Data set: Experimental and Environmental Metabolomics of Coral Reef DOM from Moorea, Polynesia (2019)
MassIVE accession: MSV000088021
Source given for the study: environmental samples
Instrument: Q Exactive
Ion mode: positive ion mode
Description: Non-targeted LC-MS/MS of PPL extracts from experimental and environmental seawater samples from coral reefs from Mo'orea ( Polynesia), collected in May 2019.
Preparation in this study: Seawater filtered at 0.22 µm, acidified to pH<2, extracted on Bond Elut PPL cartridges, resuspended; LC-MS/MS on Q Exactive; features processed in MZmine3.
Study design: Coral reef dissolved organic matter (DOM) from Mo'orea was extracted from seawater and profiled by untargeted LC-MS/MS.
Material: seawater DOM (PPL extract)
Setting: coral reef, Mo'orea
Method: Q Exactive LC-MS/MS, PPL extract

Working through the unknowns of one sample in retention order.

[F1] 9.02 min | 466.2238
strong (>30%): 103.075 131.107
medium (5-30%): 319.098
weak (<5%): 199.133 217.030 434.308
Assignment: By mass alone: 131.107 C7H15O2+, 103.075 C5H11O2+. Candidate ion formulas, none certain: C22H37NNaO6S+ 0.08. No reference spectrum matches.

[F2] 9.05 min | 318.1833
strong (>30%): 140.107 [C8H14NO+ (C9H15KO lost)] 158.118 [C8H16NO2+ (C9H13K lost)]
medium (5-30%): 95.086 [C7H11+] 97.101 [C7H13+]
weak (<5%): 123.080 183.174 [C12H23O+ (C5H6KNO lost)]
Assignment: Ion formula probably C17H29KNO2+. Another ion of the same compound would help confirm this. Confidence 0.54.

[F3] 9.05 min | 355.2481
strong (>30%): 81.070 [C6H9+] 95.049 [C6H7O+] 97.065 [C6H9O+] 113.060 [C6H9O2+] 135.102 [C6H15O3+] 139.112 [C9H15O+] 154.123 155.107 [C9H15O2+]
medium (5-30%): 95.086 [C7H11+] 137.096 [C9H13O+]
Assignment: Ion C20H35O5+, likely [M+H]+ of C20H34O5; structure open. Confidence 0.77.

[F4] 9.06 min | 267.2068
strong (>30%): 137.096 [C9H13O+ (C6H14N2O lost)] 142.123 [C8H16NO+ (C7H11NO lost)] 249.185 250.180 [C15H24NO2+ (NH3 lost)] 267.208 [C15H27N2O2+ (precursor)]
medium (5-30%): 96.081 [C6H10N+ (C9H17NO2 lost)] 114.091 [C6H12NO+ (C9H15NO lost)] 163.148 [C12H19+ (C3H8N2O2 lost)] 189.164 [C14H21+ (CH6N2O2 lost)] 203.180
Assignment: Composition C15H27N2O2+; not identified further. This scan alone may not settle the call. Confidence 0.97.

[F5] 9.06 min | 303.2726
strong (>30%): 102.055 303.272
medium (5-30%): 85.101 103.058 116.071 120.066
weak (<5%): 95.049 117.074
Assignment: Tentatively CCCCCCCCCCCCCNC(C(=O)O)C(C)O or a related isomer (C17H35NO3, [M+H]+). The selected precursor is its M+1 isotope peak. Confidence 0.55.

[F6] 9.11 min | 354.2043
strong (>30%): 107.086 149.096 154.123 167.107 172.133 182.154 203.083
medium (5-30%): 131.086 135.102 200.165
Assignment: By mass alone: 172.133 C9H18NO2+, 167.107 C10H15O2+, 154.123 C9H16NO+, 149.096 C10H13O+, 135.102 C6H15O3+, 131.086 C10H11+, 107.086 C8H11+. No confident formula. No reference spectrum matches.

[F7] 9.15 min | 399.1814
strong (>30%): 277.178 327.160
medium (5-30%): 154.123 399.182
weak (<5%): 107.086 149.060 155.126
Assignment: Ion formula probably C23H27O6+. Possibly formed in the source.

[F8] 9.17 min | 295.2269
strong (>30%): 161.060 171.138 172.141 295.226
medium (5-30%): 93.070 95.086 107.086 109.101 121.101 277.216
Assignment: Composition C18H31O3+; not identified further.

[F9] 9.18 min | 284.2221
strong (>30%): 154.123 [C9H16NO+ (C7H14O2 lost)] 172.133 [C9H18NO2+ (C7H12O lost)]
medium (5-30%): 109.101 [C8H13+ (C8H17NO3 lost)]
weak (<5%): 95.086 119.086 137.096 [C9H13O+ (C7H17NO2 lost)]
Assignment: [M+H]+ of C16H29NO3; best candidate, uncertain: 2-[1-[(heptanoylamino)methyl]cyclohexyl]acetic acid, CCCCCCC(=O)NCC1(CC(=O)O)CCCCC1. Confidence 0.68.
Possible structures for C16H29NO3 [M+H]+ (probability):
  68% 2-[1-[(heptanoylamino)methyl]cyclohexyl]acetic acid, CCCCCCC(=O)NCC1(CC(=O)O)CCCCC1
  32% other

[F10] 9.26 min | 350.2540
strong (>30%): 199.133 213.149 257.175 [C14H25O4+ (C3H11NO2 lost)] 269.190
medium (5-30%): 103.075 [C5H11O2+] 109.101 [C8H13+] 135.080 [C9H11O+] 201.149 [C11H21O3+ (C6H15NO3 lost)] 241.195 333.205
Assignment: Ion C17H36NO6+, likely [M+NH4]+ of C17H32O6; structure open. Confidence 0.89.

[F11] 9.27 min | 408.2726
strong (>30%): 271.191 [C15H27O4+ (C6H12NNaO lost)] 376.246 [C20H35NNaO4+ (CH4O lost)] 408.273 [C21H39NNaO5+ (precursor)]
medium (5-30%): 99.080 [C6H11O+] 109.101 [C8H13+] 139.112 [C9H15O+] 157.122 [C9H17O2+] 199.133 [C11H19O3+] 201.148 [C11H21O3+] 315.217 [C17H31O5+ (C4H8NNa lost)]
Assignment: Ion formula probably C21H39NNaO5+. This scan alone may not settle the call. Confidence 0.69.

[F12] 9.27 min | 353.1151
strong (>30%): 103.075 [C5H11O2+]
medium (5-30%): 251.047 [C12H12O4P+ (C5H10O2 lost)]
Assignment: Ion C17H22O6P+, likely [M+H]+ of C17H21O6P; structure open. Class: Organic phosphoric acids and derivatives. Confidence 0.74.
Possible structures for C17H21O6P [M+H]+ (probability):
  18% COCCOCCOP(=O)(Oc1ccccc1)Oc1ccccc1 (in silico)
  82% other

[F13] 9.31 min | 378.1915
strong (>30%): 137.060 [C8H9O2+] 163.075 [C10H11O2+]
medium (5-30%): 91.054 [C7H7+] 109.029 [C6H5O2+] 109.065 [C7H9O+] 135.044 [C8H7O2+] 181.086 [C10H13O3+ (C10H15NO3 lost)] 225.112 [C12H17O4+ (C8H11NO2 lost)] 361.164 [C20H25O6+ (NH3 lost)] 378.192 [C20H28NO6+ (precursor)]
Assignment: [M+NH4]+ of C20H24O6; best candidate, uncertain: Dibenzo-18-crown-6, c1ccc2c(c1)OCCOCCOc1ccccc1OCCOCCO2. Class: Organooxygen compounds. Confidence 0.66.
Possible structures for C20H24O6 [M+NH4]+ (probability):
  66% Dibenzo-18-crown-6, c1ccc2c(c1)OCCOCCOc1ccccc1OCCOCCO2
  7% c1ccc2c(c1)OCCOCCOCCOc1ccccc1OCCO2
  27% other

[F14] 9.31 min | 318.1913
strong (>30%): 113.060 [C6H9O2+]
medium (5-30%): 135.117 [C10H15+ (C5H13NO6 lost)] 153.127 [C10H17O+ (C5H11NO5 lost)] 171.138 [C10H19O2+ (C5H9NO4 lost)] 225.149 [C13H21O3+ (C2H7NO3 lost)] 283.191
weak (<5%): 85.065 [C5H9O+] 95.086 131.070 237.185
Assignment: Ion formula probably C15H28NO6+. Confidence 0.85.

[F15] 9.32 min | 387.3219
strong (>30%): 115.087 [C5H11N2O+]
medium (5-30%): 116.071 [C5H10NO2+] 284.259 [C17H34NO2+ (C4H9NO2 lost)] 351.301 [C21H39N2O2+ (2 H2O lost)] 369.311 [C21H41N2O3+ (H2O lost)]
weak (<5%): 95.086 203.107
Assignment: Tentatively 3-hydroxyhexadecanoyl ornithine, CCCCCCCCCCCCCC(O)CC(=O)NC(CCCN)C(=O)O or a related isomer (C21H42N2O4, [M+H]+). Class: Carboxylic acids and derivatives. Confidence 0.58.

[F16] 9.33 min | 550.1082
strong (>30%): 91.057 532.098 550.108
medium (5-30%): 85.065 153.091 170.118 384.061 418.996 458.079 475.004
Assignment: Mass differences fit H2O to 532.098. Candidate ion formulas, none certain: C28H25NO7PS+ 0.61. The first would be C28H24NO7PS as [M+H]+. Assuming C28H25NO7PS+: fragments: 532.098 C28H23NO6PS+, 458.079 C25H17NO6P+, 153.091 C9H13O2+, 91.057 C4H11S+, 85.065 C5H9O+. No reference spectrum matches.

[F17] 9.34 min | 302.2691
strong (>30%): 116.071 [C5H10NO2+ (C12H26O lost)] 302.269 [C17H36NO3+ (precursor)]
medium (5-30%): 102.055 [C4H8NO2+] 113.060 [C6H9O2+ (C11H27NO lost)]
weak (<5%): 114.063 137.096 [C9H13O+ (C8H23NO2 lost)] 224.237 267.196 284.165 284.259 [C17H34NO2+ (H2O lost)]
Assignment: Likely CCCCCCCCCCCCCNC(C(=O)O)C(C)O or a close isomer (C17H35NO3, [M+H]+). Confidence 0.77.

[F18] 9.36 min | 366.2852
strong (>30%): 149.060 [C9H9O2+] 199.133 [C11H19O3+ (C7H21NO3 lost)] 213.149
medium (5-30%): 93.070 [C7H9+] 103.075 [C5H11O2+] 109.101 [C8H13+] 121.065 [C8H9O+] 139.075 [C8H11O2+] 154.123 [C9H16NO+] 366.280
Assignment: Ion formula probably C18H40NO6+. Another ion of the same compound would help confirm this. Confidence 0.83.

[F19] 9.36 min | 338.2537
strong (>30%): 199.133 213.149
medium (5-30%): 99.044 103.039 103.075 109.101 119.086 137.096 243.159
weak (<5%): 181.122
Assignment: Ion C16H36NO6+, likely [M+NH4]+ of C16H32O6; structure open. Some main peaks are unassigned, so the spectrum may be mixed.

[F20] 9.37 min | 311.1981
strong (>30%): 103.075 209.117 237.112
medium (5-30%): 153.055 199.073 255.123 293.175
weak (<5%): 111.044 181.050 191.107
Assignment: By mass alone: 153.055 C8H9O3+, 103.075 C5H11O2+. No confident formula. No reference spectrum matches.

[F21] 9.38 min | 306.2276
strong (>30%): 199.133 213.149 [C12H21O3+ (C3H11NO2 lost)]
medium (5-30%): 99.044 [C5H7O2+] 103.075 [C5H11O2+] 109.101 [C8H13+ (C7H19NO5 lost)] 119.086 [C9H11+ (C6H21NO5 lost)] 137.096 [C9H13O+ (C6H19NO4 lost)] 177.127 [C12H17O+ (C3H15NO4 lost)] 243.159 [C13H23O4+ (C2H9NO lost)] 274.201 [C14H28NO4+ (CH4O lost)]
Assignment: Composition C15H32NO5+; not identified further. Another ion of the same compound would help confirm this. Confidence 0.94.

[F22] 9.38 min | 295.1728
strong (>30%): 133.065 [C9H9O+ (C8H18OS lost)] 135.080 [C9H11O+ (C8H16OS lost)] 149.023 165.037 [C9H9OS+ (C8H18O lost)]
medium (5-30%): 105.070 [C8H9+ (C9H18O2S lost)] 134.073 [C9H10O+•] 151.075 [C9H11O2+ (C8H16S lost)] 179.053 [C10H11OS+ (C7H16O lost)] 277.162 [C17H25OS+ (H2O lost)] 295.172 [C17H27O2S+ (precursor)]
Assignment: Ion formula probably C17H27O2S+. Confidence 0.79.

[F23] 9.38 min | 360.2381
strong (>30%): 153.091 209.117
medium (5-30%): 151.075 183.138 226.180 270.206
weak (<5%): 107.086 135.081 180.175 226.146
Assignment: Ion formula probably C18H34NO6+. This scan alone may not settle the call. Some main peaks are unassigned, so the spectrum may be mixed.

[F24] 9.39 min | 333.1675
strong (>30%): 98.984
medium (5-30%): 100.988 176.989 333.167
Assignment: Ion C17H26NaO5+, likely [M+Na]+ of C17H26O5; structure open. Another ion of the same compound would help confirm this. Confidence 0.83.

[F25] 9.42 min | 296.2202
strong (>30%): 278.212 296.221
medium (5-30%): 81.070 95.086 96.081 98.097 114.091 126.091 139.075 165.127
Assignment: By mass alone: 165.127 C11H17O+, 139.075 C8H11O2+, 126.091 C7H12NO+, 114.091 C6H12NO+, 98.097 C6H12N+, 96.081 C6H10N+, 95.086 C7H11+, 81.070 C6H9+. No confident formula. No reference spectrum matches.

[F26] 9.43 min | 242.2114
strong (>30%): 85.101 [C6H13+ (C8H15NO2 lost)] 95.086 [C7H11+ (C7H17NO2 lost)] 210.185 [C13H24NO+ (CH4O lost)] 242.212 [C14H28NO2+ (precursor)]
medium (5-30%): 81.070 [C6H9+ (C8H19NO2 lost)] 83.086 [C6H11+ (C8H17NO2 lost)] 109.101 [C8H13+ (C6H15NO2 lost)] 133.101 [C10H13+ (C4H15NO2 lost)] 175.148 [C13H19+ (CH9NO2 lost)] 225.185 [C14H25O2+ (NH3 lost)]
Assignment: Tentatively methyl (Z)-13-aminotridec-8-enoate, COC(=O)CCCCCCC=CCCCCN or a related isomer (C14H27NO2, [M+H]+). Confidence 0.53.
Possible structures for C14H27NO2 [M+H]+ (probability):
  53% methyl (Z)-13-aminotridec-8-enoate, COC(=O)CCCCCCC=CCCCCN
  47% other

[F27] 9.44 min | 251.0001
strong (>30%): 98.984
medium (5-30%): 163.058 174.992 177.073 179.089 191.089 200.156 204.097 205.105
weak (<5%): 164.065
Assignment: [M+H]+ of C6H13Cl2O4P; best candidate, uncertain: Bis-(1-chloro-2-propyl) phosphate, CC(CCl)OP(=O)(O)OC(C)CCl. Class: Organic phosphoric acids and derivatives. Confidence 0.50.
Possible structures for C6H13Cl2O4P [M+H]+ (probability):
  50% Bis-(1-chloro-2-propyl) phosphate, CC(CCl)OP(=O)(O)OC(C)CCl
  4% bis(2-chloropropyl) hydrogen phosphate, CC(Cl)COP(=O)(O)OCC(C)Cl
  46% other

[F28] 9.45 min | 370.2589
strong (>30%): 137.096 [C9H13O+] 250.180 [C15H24NO2+ (C5H12O3 lost)]
medium (5-30%): 96.081 [C6H10N+] 109.101 [C8H13+] 114.091 [C6H12NO+] 119.086 [C9H11+] 126.091 [C7H12NO+] 181.122 [C11H17O2+ (C9H19NO3 lost)] 277.044 294.206 [C17H28NO3+ (C3H8O2 lost)]
Assignment: Ion C20H36NO5+, likely [M+H]+ of C20H35NO5; structure open. Confidence 0.72.

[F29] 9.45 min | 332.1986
strong (>30%): 154.122 [C9H16NO+ (C9H15KO lost)] 172.133 [C9H18NO2+ (C9H13K lost)]
medium (5-30%): 98.984 [C2H4KO2+] 109.101 [C8H13+]
weak (<5%): 137.096 [C9H13O+ (C9H18KNO lost)]
Assignment: Ion formula probably C18H31KNO2+. Another ion of the same compound would help confirm this. Confidence 0.63.

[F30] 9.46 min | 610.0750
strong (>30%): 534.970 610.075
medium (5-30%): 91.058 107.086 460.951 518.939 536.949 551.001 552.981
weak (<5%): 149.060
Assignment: Mass differences fit C3H9N to 551.001. By mass alone: 107.086 C8H11+. No confident formula. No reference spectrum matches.

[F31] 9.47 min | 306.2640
strong (>30%): 145.122 [C8H17O2+ (C8H19NO2 lost)]
medium (5-30%): 95.086 [C7H11+] 96.089 109.101 [C8H13+ (C8H23NO4 lost)] 199.133 213.148 268.300 288.204 289.183 289.236
Assignment: Ion formula probably C16H36NO4+. This scan alone may not settle the call. Confidence 0.74.

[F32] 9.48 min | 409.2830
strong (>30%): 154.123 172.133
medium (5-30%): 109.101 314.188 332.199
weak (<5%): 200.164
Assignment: By mass alone: 172.133 C9H18NO2+, 154.123 C9H16NO+, 109.101 C8H13+. No confident formula. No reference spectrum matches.

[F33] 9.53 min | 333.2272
strong (>30%): 215.128 [C11H19O4+ (C6H14O2 lost)]
medium (5-30%): 97.101 [C7H13+] 98.984 125.096 [C8H13O+] 197.117 199.133 [C11H19O3+ (C6H14O3 lost)] 259.154 [C13H23O5+ (C4H10O lost)]
weak (<5%): 107.086 154.123 155.126
Assignment: Ion C17H33O6+, likely [M+H]+ of C17H32O6; structure open. Confidence 0.73.

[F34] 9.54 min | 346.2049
strong (>30%): 133.065 [C9H9O+] 135.080 [C9H11O+] 151.075 [C9H11O2+ (C8H21NO2S lost)] 311.168 [C17H27O3S+ (H2O + NH3 lost)]
medium (5-30%): 91.054 [C7H7+] 95.086 [C7H11+] 105.070 [C8H9+] 157.122 [C9H17O2+ (C8H15NO2S lost)] 211.206 [C14H27O+ (C3H5NO3S lost)] 346.208 [C17H32NO4S+ (precursor)]
Assignment: Ion C17H32NO4S+, likely [M+NH4]+ of C17H28O4S; structure open. Confidence 0.85.
